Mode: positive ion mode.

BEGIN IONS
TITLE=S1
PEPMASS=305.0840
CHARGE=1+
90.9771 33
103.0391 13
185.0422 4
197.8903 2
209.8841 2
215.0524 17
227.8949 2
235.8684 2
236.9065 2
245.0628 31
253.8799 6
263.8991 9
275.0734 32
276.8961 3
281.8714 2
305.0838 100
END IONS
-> Neutral losses: CH2O to 275.0734, C2H4O2 to 245.0628. It comes off at 5.5 min.

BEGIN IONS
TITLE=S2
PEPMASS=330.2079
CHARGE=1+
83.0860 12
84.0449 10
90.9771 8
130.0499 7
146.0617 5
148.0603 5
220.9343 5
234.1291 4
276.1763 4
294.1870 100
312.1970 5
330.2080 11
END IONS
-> Neutral losses: 2 H2O to 294.1870. It comes off at 5.5 min.

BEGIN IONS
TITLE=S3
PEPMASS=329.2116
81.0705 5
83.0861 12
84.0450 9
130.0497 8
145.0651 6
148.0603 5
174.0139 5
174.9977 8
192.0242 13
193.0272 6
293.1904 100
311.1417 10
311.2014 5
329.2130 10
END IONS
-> Neutral losses: 2 H2O to 293.1904. Formula candidates: C21H29O3+ (score 0.80, explains 57%). Under C21H29O3+: fragment formulas: 311.2014 C21H27O2+, 293.1904 C21H25O+, 145.0651 C10H9O+, 83.0861 C6H11+, 81.0705 C6H9+. It comes off at 5.5 min.

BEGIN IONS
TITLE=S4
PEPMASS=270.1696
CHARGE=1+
79.0548 5 C6H7+ loss of C8H17NO4
81.0704 100 C6H9+ loss of C8H15NO4
88.0397 12 C3H6NO2+ loss of C11H18O2
95.0859 20 C7H11+ loss of C7H13NO4
116.0344 10 C4H6NO3+ loss of C10H18O
134.0447 38 C4H8NO4+ loss of C10H16
137.1324 12 C10H17+ loss of C4H7NO4
END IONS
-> Ion C14H24NO4+, likely [M+H]+ of C14H23NO4; structure open. It comes off at 5.6 min.
Structure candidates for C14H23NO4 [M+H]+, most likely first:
- CC(C)=CCCC(C)=CCNC(CC(=O)O)C(=O)O, p=12%
- none of these, p=88%

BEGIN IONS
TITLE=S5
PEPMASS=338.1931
81.0704 3 C6H9+
138.0524 13 C5H9NNaO2+
152.0317 12 C5H7NNaO3+ loss of C11H22O2
155.9741 3
164.0316 24 C6H7NNaO3+ loss of C10H22O2
170.0422 6 C5H9NNaO4+ loss of C11H20O
182.0422 44 C6H9NNaO4+ loss of C10H20O
193.0673 3
288.1566 68
306.1671 15
320.0956 4
320.1828 22
338.1934 100 C16H29NNaO5+ (precursor)
END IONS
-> Ion C16H29NNaO5+, likely [M+Na]+ of C16H29NO5; structure open. Class: Carboxylic acids and derivatives. Another ion of the same compound would help confirm this. It comes off at 5.6 min.

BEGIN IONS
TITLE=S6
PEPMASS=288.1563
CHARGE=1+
80.0583 2
81.0704 34 C6H9+
82.0738 31
83.0771 11
84.0448 3 C4H6NO+
85.0482 3
95.0860 5 C7H11+ loss of C8H12NNaO3
96.0893 8
97.0925 2
103.0582 1
104.0598 2
128.9874 4
132.0543 5
133.0575 3
137.1324 4 C10H17+ loss of C5H6NNaO3
138.1359 3
139.1393 2
150.0648 11
151.0683 10
152.0318 11 C5H7NNaO3+ loss of C10H16
152.0698 8
156.9819 3
164.0318 25 C6H7NNaO3+ loss of C9H16
260.1612 1
288.1569 100 C15H23NNaO3+ (precursor)
END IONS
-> Tentative composition C15H23NNaO3+. Another ion of the same compound would help confirm this. It comes off at 5.6 min.

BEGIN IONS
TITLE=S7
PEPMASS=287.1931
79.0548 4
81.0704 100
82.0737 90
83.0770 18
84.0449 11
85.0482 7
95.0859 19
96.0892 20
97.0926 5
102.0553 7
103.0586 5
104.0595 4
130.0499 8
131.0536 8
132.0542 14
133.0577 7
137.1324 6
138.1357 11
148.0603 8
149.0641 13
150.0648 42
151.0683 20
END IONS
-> Not annotated. It comes off at 5.6 min.

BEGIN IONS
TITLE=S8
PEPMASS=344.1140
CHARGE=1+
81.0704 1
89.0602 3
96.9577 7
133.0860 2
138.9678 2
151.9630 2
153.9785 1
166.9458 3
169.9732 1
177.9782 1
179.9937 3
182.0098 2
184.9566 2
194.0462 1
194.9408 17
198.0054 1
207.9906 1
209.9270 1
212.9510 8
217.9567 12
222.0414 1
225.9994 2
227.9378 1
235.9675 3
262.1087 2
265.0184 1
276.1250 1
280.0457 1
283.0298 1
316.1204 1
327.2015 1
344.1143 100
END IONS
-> Unassigned. It comes off at 5.7 min.

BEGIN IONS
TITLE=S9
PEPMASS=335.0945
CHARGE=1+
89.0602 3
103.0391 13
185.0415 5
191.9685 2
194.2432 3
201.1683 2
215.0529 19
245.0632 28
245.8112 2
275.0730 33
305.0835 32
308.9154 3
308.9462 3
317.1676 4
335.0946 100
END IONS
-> Ion C11H20NaO10+, likely [M+Na]+ of C11H20O10; structure open. It comes off at 5.9 min.

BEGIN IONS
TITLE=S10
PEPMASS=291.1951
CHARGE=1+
81.0704 6 C6H9+
85.0652 3 C5H9O+
90.9771 17
91.0547 4 C7H7+
92.9816 3
93.0702 5 C7H9+ loss of C11H18O3
95.0495 3 C6H7O+ loss of C12H20O2
95.0859 4 C7H11+ loss of C11H16O3
97.1017 3 C7H13+ loss of C11H14O3
99.0809 3 C6H11O+ loss of C12H16O2
105.0699 5 C8H9+ loss of C10H18O3
107.0495 9 C7H7O+ loss of C11H20O2
109.0650 18 C7H9O+ loss of C11H18O2
109.1015 6 C8H13+ loss of C10H14O3
117.0699 3 C9H9+ loss of C9H18O3
119.0858 8 C9H11+ loss of C9H16O3
121.0665 3
121.0897 3
127.9719 3
131.0855 7 C10H11+ loss of C8H16O3
133.1014 4 C10H13+ loss of C8H14O3
143.0856 4 C11H11+ loss of C7H16O3
145.1011 8 C11H13+ loss of C7H14O3
147.0803 6 C10H11O+ loss of C8H16O2
149.0961 11 C10H13O+ loss of C8H14O2
157.1016 4 C12H13+ loss of C6H14O3
163.1110 4
175.1124 4 C12H15O+ loss of C6H12O2
185.1336 3 C14H17+ loss of C4H10O3
219.1374 7
222.9008 6
240.9112 12
255.1748 6 C18H23O+ loss of 2 H2O
267.8987 7
273.1842 28
291.1950 100 C18H27O3+ (precursor)
END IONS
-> Composition C18H27O3+; not identified further. It comes off at 6.0 min.

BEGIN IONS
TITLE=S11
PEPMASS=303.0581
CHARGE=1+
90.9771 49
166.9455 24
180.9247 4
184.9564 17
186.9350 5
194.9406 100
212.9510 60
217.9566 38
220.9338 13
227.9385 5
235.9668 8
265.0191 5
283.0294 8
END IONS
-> Likely inorganic or metal-containing ion. It comes off at 6.5 min.

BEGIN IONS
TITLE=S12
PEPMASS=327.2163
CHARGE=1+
93.0703 5 C7H9+
95.0859 6 C7H11+
97.1016 5 C7H13+
107.0861 4 C8H11+
121.0649 6 C8H9O+
123.0805 24 C8H11O+
145.1011 4 C11H13+ loss of C7H18O5
149.0961 39 C10H13O+ loss of C8H18O4
161.0963 6 C11H13O+ loss of C7H18O4
199.1478 5 C15H19+ loss of C3H12O5
217.1583 13 C15H21O+ loss of C3H10O4
255.1743 5 C18H23O+ loss of H8O4
262.9287 7
273.1844 17
291.1952 100 C18H27O3+ loss of 2 H2O
END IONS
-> Ion C18H31O5+, likely [M+H]+ of C18H30O5; structure open. It comes off at 6.5 min.

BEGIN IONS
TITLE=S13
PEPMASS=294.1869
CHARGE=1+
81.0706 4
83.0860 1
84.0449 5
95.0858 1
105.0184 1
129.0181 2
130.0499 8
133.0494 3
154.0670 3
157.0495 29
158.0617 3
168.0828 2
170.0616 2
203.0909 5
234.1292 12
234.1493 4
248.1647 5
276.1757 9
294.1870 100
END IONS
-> Unknown. It comes off at 6.7 min.

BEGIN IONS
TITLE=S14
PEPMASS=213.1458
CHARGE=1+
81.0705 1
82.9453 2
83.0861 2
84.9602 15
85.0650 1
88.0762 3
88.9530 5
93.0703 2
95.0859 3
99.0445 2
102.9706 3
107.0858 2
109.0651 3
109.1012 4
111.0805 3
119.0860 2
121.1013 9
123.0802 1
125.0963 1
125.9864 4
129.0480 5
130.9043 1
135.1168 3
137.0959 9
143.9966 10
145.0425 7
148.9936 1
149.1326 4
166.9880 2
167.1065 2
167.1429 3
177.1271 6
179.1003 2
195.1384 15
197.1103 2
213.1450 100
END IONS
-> Not annotated. It comes off at 6.7 min.

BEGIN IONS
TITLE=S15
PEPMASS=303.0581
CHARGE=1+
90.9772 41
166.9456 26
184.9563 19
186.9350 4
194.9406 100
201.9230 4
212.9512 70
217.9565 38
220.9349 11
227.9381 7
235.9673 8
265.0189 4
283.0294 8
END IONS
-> Likely inorganic or metal-containing ion. It comes off at 6.8 min.

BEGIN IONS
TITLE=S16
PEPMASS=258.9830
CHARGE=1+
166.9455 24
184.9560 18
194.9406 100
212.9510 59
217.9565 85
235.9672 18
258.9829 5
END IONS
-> Likely inorganic or metal-containing ion. It comes off at 6.9 min.

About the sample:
Instrument: Q Exactive
Preparation in this study: Cells extracted with 20% MeOH; supernatants enriched and desalted by PPL solid phase extraction. Q Exactive, top5 DDA MS/MS, positive mode.
Study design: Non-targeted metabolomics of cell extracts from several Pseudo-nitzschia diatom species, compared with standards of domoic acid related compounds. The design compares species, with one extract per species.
Material: standard N-geranyl-L-glutamic acid
Run type: standard
Method: Q Exactive, positive mode, top5 DDA
Project: Pseudonitzschia Cell Extracts 191228
